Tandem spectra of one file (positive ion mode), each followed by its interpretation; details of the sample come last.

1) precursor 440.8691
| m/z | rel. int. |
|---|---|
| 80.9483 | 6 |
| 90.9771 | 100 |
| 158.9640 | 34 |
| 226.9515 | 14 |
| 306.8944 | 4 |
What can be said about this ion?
Reads as inorganic or metal-containing ion. Retention 422 s.

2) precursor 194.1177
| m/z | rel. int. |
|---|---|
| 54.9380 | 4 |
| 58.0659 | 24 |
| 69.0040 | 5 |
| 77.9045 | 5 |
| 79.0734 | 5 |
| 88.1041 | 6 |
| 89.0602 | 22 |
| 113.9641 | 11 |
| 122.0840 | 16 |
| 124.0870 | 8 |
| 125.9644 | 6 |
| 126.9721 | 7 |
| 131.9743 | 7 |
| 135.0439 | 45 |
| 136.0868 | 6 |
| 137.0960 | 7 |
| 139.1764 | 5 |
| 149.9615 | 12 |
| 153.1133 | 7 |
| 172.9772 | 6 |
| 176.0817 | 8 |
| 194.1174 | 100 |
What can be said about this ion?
Composition C11H16NO2+; not identified further. This scan alone may not settle the call. Retention 417 s.

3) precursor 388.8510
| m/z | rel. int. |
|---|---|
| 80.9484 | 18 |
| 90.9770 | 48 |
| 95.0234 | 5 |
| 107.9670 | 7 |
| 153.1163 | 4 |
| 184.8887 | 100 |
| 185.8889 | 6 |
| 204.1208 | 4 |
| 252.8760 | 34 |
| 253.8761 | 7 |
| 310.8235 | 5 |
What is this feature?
Reads as inorganic or metal-containing ion. Retention 416 s.

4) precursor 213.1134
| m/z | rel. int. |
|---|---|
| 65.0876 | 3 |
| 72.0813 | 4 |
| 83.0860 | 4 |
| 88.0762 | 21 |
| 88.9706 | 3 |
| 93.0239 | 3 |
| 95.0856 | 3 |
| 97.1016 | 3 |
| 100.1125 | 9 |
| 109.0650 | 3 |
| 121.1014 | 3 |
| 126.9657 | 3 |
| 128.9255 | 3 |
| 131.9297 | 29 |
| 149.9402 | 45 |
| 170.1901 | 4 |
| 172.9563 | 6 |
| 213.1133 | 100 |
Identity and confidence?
Reads as inorganic or metal-containing ion. This scan alone may not settle the call. Retention 413 s.

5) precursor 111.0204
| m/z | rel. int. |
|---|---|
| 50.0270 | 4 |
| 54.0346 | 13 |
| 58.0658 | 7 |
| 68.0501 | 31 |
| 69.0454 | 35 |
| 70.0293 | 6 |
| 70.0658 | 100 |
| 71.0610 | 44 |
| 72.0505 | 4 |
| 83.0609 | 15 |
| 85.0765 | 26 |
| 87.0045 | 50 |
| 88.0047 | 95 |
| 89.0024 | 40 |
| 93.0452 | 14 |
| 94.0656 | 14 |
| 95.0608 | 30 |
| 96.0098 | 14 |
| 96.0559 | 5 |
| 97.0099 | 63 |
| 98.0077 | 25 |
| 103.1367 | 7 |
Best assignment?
No annotation. Retention 423 s.

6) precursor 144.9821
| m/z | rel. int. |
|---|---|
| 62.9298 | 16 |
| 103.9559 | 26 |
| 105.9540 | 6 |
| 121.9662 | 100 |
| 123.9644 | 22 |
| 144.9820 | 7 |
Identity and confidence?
Reads as inorganic or metal-containing ion. Retention 420 s.

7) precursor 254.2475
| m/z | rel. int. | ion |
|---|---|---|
| 55.0550 | 21 | C4H7+ |
| 57.0706 | 23 | C4H9+ |
| 60.0451 | 27 | C2H6NO+ |
| 62.9668 | 6 |  |
| 67.0549 | 8 | C5H7+ |
| 69.0705 | 55 | C5H9+ |
| 69.0747 | 8 |  |
| 71.0862 | 12 | C5H11+ |
| 79.0740 | 6 |  |
| 83.0860 | 48 | C6H11+ |
| 85.1018 | 7 | C6H13+ |
| 95.0859 | 11 | C7H11+ |
| 97.1015 | 34 | C7H13+ |
| 99.8990 | 6 |  |
| 108.9194 | 6 |  |
| 111.1170 | 19 | C8H15+ |
| 116.8428 | 6 |  |
| 121.1012 | 10 | C9H13+ |
| 123.9622 | 7 |  |
| 125.1328 | 12 | C9H17+ |
| 185.8888 | 15 |  |
| 187.0538 | 6 |  |
| 212.2369 | 45 | C14H30N+ |
| 213.2402 | 9 |  |
| 254.2476 | 100 | C16H32NO+ (precursor) |
Best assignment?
Likely formula C16H31NO ([M+H]+, ion C16H32NO+). Retention 409 s.

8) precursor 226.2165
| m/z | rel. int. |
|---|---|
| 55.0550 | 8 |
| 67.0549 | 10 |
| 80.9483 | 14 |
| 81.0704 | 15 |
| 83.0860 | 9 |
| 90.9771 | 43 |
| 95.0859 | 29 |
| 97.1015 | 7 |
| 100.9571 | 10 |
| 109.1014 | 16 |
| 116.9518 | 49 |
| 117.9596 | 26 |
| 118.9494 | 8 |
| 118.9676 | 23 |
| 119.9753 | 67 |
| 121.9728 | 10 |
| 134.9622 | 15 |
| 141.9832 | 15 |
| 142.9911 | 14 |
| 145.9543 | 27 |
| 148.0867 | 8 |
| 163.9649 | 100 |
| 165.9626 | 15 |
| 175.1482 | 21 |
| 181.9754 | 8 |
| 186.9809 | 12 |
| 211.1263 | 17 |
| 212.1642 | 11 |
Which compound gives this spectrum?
Composition C14H28NO+; not identified further. This scan alone may not settle the call. Much of the strong signal is not assigned to this ion. Retention 422 s.

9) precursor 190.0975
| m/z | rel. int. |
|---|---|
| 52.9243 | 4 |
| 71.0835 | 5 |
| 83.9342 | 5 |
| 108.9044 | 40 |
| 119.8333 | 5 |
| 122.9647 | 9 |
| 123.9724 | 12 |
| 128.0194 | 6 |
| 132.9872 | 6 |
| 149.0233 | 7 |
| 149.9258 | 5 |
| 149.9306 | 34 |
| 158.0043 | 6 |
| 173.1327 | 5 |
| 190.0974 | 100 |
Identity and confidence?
Reads as inorganic or metal-containing ion. This scan alone may not settle the call. Retention 415 s.

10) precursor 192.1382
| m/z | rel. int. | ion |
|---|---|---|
| 58.0659 | 15 | C3H8N+ |
| 60.9600 | 7 |  |
| 79.9530 | 5 |  |
| 87.9529 | 6 |  |
| 91.8644 | 6 |  |
| 100.0759 | 8 | C5H10NO+ |
| 110.0715 | 9 |  |
| 111.0917 | 10 |  |
| 112.0872 | 7 |  |
| 119.0494 | 100 | C8H7O+ |
| 120.0526 | 9 |  |
| 124.0872 | 7 |  |
| 134.0715 | 7 |  |
| 135.0440 | 39 |  |
| 148.0869 | 7 |  |
| 149.1073 | 14 |  |
| 150.1027 | 9 |  |
| 151.0980 | 14 |  |
| 152.0823 | 7 |  |
| 160.0597 | 6 |  |
| 176.0820 | 16 |  |
| 192.1384 | 86 | C12H18NO+ (precursor) |
Identity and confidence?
Likely DEET, CCN(CC)C(=O)c1cccc(C)c1 (C12H17NO, [M+H]+). Class: Benzene and substituted derivatives. Retention 425 s.
Structure candidates for C12H17NO [M+H]+, most likely first: DEET, CCN(CC)C(=O)c1cccc(C)c1, p=0.87; N,N-diethyl-4-methylbenzamide, CCN(CC)C(=O)c1ccc(C)cc1, p=0.05; not listed, p=0.08

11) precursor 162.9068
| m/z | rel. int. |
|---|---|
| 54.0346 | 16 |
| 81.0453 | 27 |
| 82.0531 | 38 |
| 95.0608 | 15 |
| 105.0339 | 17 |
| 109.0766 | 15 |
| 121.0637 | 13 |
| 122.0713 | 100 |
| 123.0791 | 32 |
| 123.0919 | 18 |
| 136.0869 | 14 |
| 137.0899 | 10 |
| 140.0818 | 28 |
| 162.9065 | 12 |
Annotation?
Unknown. Retention 425 s.

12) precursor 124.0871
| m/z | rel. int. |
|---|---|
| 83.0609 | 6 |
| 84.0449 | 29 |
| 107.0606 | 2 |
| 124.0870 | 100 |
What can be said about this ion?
Likely formula C6H9N3 ([M+H]+, ion C6H10N3+). Retention 426 s.

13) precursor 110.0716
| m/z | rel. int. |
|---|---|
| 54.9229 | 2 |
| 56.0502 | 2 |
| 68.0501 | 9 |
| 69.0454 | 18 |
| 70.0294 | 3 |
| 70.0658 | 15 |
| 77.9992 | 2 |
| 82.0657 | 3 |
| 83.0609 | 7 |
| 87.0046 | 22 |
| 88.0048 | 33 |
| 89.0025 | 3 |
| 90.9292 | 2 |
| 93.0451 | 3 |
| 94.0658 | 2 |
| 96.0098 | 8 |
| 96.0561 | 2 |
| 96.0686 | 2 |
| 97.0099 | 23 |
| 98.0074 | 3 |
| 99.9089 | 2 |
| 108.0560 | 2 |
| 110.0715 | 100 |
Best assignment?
Composition C5H8N3+; not identified further. This scan alone may not settle the call. Retention 425 s.

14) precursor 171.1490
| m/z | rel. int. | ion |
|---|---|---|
| 50.0227 | 6 |  |
| 55.0550 | 6 | C4H7+ |
| 59.0611 | 7 | C2H7N2+ |
| 70.0782 | 5 |  |
| 72.0450 | 45 | C3H6NO+ |
| 72.0814 | 6 | C4H10N+ |
| 83.0861 | 13 | C6H11+ |
| 86.9593 | 6 |  |
| 89.0714 | 79 | C3H9N2O+ |
| 90.9037 | 17 |  |
| 100.1124 | 57 | C6H14N+ |
| 109.1013 | 11 | C8H13+ |
| 128.1433 | 8 | C8H18N+ |
| 130.0611 | 49 |  |
| 131.9297 | 37 |  |
| 149.9402 | 100 |  |
| 171.1491 | 92 | C9H19N2O+ (precursor) |
Best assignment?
Likely formula C9H18N2O ([M+H]+, ion C9H19N2O+). Retention 410 s.
Structure candidates for C9H18N2O [M+H]+, most likely first: 3-Cyclohexyl-1,1-dimethylurea, CN(C)C(=O)NC1CCCCC1, p=0.15; 2-amino-N-cyclohexylpropanamide, CC(N)C(=O)NC1CCCCC1, p=0.04; not listed, p=0.81

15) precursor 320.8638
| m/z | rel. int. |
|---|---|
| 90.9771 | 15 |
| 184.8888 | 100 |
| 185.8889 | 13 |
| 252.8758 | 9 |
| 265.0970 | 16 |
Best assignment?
Reads as inorganic or metal-containing ion. Retention 415 s.

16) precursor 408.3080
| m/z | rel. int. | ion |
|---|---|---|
| 80.9485 | 8 |  |
| 81.0190 | 95 | CH5O4+ |
| 89.0603 | 21 |  |
| 90.9770 | 36 |  |
| 92.0362 | 6 |  |
| 94.0266 | 33 | C3H5NNaO+ |
| 122.0580 | 10 | C5H9NNaO+ |
| 133.0860 | 10 |  |
| 136.0734 | 13 | C6H11NNaO+ |
| 146.0544 | 7 |  |
| 150.0889 | 9 | C7H13NNaO+ |
| 164.1049 | 15 | C8H15NNaO+ |
| 192.1356 | 7 | C10H19NNaO+ |
| 195.1227 | 17 |  |
| 206.1519 | 15 | C11H21NNaO+ |
| 221.1752 | 24 | C11H25O4+ |
| 236.1616 | 15 | C12H23NNaO2+ |
| 250.1774 | 100 | C13H25NNaO2+ |
| 251.1814 | 12 |  |
| 266.1731 | 26 | C13H25NNaO3+ |
| 325.2500 | 7 |  |
| 334.9045 | 7 |  |
| 342.7994 | 7 |  |
| 369.9280 | 7 |  |
| 373.1332 | 7 |  |
What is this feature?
Best ion formula, uncertain: C22H43NNaO4+. Retention 411 s.

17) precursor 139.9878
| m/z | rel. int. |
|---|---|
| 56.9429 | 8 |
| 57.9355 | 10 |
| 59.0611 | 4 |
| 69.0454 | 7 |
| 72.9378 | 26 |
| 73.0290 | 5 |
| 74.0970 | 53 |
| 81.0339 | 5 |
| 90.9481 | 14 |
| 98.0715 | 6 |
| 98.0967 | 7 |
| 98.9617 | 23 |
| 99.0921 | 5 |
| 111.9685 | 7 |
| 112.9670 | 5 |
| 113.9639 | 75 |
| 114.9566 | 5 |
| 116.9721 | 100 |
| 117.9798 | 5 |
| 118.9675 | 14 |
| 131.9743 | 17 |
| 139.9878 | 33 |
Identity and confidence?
Reads as inorganic or metal-containing ion. Retention 413 s.

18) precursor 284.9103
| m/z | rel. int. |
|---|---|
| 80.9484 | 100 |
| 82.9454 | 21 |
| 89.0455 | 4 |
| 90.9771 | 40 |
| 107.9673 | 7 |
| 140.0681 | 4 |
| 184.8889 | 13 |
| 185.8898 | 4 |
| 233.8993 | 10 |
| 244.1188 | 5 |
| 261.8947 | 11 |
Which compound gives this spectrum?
Reads as inorganic or metal-containing ion. Retention 411 s.

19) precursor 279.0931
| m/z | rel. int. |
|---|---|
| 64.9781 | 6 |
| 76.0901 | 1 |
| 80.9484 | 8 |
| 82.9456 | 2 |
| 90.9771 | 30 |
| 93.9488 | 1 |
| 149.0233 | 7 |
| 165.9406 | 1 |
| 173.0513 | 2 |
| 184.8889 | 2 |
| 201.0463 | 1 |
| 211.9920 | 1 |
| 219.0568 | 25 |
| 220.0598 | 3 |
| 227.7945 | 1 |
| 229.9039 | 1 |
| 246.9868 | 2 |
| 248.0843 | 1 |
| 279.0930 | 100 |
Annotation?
Best ion formula, uncertain: C18H16OP+. This scan alone may not settle the call. Retention 424 s.

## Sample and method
Organism or sample type: Homo sapiens
MS platform: Q Exactive
Study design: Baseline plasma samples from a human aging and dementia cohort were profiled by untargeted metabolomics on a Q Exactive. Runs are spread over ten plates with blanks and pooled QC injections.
Material: blood plasma
Title: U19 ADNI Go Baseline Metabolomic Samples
Tags: plasma
